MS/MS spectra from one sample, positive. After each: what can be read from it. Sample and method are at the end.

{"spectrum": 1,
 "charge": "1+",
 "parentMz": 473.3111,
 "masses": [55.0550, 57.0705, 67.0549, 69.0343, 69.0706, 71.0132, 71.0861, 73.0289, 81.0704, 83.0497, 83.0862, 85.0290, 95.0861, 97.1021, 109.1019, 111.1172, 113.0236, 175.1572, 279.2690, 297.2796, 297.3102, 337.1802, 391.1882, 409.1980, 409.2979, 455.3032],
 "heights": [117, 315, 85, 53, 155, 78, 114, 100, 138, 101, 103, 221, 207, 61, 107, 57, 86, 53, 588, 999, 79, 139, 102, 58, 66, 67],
 "ion": ["C4H7+", "C4H9+", "C5H7+", "C4H5O+", "C5H9+", "C3H3O2+", "C5H11+", "C3H5O2+", "C6H9+", "C5H7O+", "C6H11+", "C4H5O2+", "C7H11+", "C7H13+", "C8H13+", "C8H15+", "C5H5O3+", "", "C19H35O+", "C19H37O2+", "", "", "", "", "C24H41O5+", "C25H43O7+"]}
Assignment: Best ion formula, uncertain: C25H45O8+. Retention time: 9.5 min.

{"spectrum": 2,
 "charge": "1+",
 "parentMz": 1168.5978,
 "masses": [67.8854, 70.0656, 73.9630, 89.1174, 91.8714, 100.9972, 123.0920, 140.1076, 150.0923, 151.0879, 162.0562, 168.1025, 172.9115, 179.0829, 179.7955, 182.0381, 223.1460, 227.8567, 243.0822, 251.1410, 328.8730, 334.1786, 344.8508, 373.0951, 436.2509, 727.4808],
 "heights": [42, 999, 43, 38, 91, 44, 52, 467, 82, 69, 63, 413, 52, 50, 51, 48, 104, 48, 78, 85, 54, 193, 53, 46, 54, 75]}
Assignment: Small ions: 150.0923 C9H12NO+, 140.1076 C8H14NO+, 123.0920 C7H11N2+, 70.0656 C4H8N+. No confident formula. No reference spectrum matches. Retention time: 6.4 min.

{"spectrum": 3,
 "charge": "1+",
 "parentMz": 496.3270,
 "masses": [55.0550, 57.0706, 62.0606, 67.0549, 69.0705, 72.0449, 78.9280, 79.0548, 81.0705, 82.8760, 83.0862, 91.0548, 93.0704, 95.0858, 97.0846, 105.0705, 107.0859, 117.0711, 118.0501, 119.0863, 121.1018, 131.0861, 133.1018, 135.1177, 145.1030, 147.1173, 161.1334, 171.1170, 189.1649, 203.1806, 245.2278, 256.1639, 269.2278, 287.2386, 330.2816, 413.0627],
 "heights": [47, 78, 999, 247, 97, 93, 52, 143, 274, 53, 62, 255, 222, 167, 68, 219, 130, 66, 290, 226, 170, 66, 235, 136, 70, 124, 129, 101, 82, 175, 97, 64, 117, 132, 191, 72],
 "ion": ["C4H7+", "C4H9+", "C2H8NO+", "C5H7+", "C5H9+", "C3H6NO+", "", "C6H7+", "C6H9+", "", "C6H11+", "C7H7+", "C7H9+", "C7H11+", "", "C8H9+", "C8H11+", "C9H9+", "C4H8NO3+", "C9H11+", "C9H13+", "C10H11+", "C10H13+", "C10H15+", "", "C11H15+", "C12H17+", "C13H15+", "C14H21+", "C15H23+", "C18H29+", "", "C20H29+", "C20H31O+", "C22H36NO+", ""]}
Assignment: Best ion formula, uncertain: C27H46NO7+. Retention time: 9.5 min.

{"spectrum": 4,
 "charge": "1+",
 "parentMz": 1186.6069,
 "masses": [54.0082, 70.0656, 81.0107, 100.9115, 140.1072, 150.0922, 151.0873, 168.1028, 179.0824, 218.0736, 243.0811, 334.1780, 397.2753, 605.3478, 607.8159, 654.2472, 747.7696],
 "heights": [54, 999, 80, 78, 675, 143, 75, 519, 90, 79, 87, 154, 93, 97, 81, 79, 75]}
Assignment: Small ions: 150.0922 C9H12NO+, 70.0656 C4H8N+. No confident formula. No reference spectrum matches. Retention time: 6.5 min.

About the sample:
Sample origin: Cyanobacteria
Acquired on: Q Exactive
This injection: method: Q Exactive positive, data-dependent top 23
Project: Cyanobacteria 2286 metabolomics on Q Exactive
